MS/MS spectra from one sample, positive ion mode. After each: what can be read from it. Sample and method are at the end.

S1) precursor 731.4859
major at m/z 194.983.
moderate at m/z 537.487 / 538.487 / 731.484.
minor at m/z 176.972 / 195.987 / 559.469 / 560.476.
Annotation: Tentative composition C37H73NaO10P+. It comes off at 405 s.

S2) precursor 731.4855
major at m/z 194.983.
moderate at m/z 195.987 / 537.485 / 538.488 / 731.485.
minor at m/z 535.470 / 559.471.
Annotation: Tentative composition C37H73NaO10P+. It comes off at 397 s.
Peak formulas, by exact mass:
m/z 731.485 precursor
m/z 537.485 C32H66NaO4+ (loss of C5H7O6P)

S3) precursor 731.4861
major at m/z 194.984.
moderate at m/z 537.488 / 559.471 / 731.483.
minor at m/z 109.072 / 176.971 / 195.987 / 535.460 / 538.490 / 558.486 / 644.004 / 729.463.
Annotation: Tentative composition C37H73NaO10P+. It comes off at 388 s.
Peak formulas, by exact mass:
m/z 731.483 precursor
m/z 537.488 C34H65O4+ (loss of C3H8NaO6P)

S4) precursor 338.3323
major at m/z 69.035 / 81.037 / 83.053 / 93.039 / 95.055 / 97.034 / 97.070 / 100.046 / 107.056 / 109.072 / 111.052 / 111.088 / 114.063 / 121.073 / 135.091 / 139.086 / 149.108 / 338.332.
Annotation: Small ions: 135.091 C8H11N2+. It comes off at 408 s.

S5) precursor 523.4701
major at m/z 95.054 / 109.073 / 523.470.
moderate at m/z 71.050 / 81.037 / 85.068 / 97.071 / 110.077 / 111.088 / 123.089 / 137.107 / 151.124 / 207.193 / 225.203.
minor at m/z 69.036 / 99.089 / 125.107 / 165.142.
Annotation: Small ions: 137.107 C8H13N2+, 125.107 C7H13N2+. It comes off at 388 s.

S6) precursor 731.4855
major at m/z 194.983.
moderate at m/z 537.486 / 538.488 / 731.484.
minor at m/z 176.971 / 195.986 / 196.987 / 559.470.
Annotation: Tentative composition C37H73NaO10P+. It comes off at 406 s.
Peak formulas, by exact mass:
m/z 731.484 precursor
m/z 559.470 C34H64NaO4+ (loss of C3H9O6P)
m/z 537.486 C32H66NaO4+ (loss of C5H7O6P)

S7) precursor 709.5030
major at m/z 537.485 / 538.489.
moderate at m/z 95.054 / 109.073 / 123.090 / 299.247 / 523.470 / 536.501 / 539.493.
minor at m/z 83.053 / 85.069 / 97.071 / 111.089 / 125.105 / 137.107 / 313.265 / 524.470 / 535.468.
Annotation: The ion is C37H74O10P+. This scan alone may not settle the call. It comes off at 404 s.

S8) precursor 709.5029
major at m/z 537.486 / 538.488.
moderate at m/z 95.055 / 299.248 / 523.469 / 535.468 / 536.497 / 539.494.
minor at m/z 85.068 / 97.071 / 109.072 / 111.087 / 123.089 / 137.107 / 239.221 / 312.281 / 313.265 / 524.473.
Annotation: Tentative composition C37H74O10P+. It comes off at 401 s.
Peak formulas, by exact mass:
m/z 537.486 C34H65O4+ (loss of C3H9O6P)

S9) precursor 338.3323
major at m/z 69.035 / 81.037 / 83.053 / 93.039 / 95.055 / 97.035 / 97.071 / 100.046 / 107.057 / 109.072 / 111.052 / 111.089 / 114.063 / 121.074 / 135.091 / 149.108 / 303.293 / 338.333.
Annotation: Precursor loses H2O + NH3 to 303.293. It comes off at 409 s.

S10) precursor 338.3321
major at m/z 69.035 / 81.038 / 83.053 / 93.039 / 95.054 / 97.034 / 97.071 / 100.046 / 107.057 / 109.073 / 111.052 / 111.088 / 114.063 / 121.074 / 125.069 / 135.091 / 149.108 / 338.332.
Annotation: Small ions: 135.091 C8H11N2+. It comes off at 411 s.

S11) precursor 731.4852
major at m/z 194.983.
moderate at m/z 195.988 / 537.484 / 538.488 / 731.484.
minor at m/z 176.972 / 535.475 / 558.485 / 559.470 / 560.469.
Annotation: Tentative composition C37H73NaO10P+. It comes off at 392 s.
Peak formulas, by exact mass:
m/z 731.484 precursor
m/z 537.484 C32H66NaO4+ (loss of C5H7O6P)

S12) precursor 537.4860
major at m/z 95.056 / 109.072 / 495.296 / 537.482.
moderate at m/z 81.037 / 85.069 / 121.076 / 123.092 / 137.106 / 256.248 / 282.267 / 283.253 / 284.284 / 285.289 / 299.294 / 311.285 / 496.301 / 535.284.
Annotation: Small ions: 123.092 C7H11N2+, 121.076 C7H9N2+. It comes off at 405 s.

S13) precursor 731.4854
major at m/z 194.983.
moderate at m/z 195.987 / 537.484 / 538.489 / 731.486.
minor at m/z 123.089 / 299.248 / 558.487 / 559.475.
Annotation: Tentative composition C37H73NaO10P+. It comes off at 391 s.
Peak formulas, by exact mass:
m/z 731.486 precursor
m/z 537.484 C32H66NaO4+ (loss of C5H7O6P)

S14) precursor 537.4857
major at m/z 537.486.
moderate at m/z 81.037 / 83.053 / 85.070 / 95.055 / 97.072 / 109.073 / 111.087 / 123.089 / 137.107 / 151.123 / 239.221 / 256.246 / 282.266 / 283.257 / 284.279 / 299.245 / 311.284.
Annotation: Small ions: 151.123 C9H15N2+, 137.107 C8H13N2+. It comes off at 412 s.

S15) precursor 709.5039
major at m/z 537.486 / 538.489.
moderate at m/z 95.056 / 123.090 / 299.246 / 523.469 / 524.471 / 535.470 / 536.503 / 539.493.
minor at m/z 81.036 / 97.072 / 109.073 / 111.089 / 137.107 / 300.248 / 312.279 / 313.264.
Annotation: Tentative composition C37H74O10P+. It comes off at 399 s.
Peak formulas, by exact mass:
m/z 537.486 C34H65O4+ (loss of C3H9O6P)

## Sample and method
Source: Bacillus sp.
Mass spectrometer: impact HD
Run details: material: culture extract of skin isolate; medium: TSB; setting: human skin isolate; extract: SPE HLB, 100% MeOH elution
Title: Human Skin Microbiome Isolates
Keywords: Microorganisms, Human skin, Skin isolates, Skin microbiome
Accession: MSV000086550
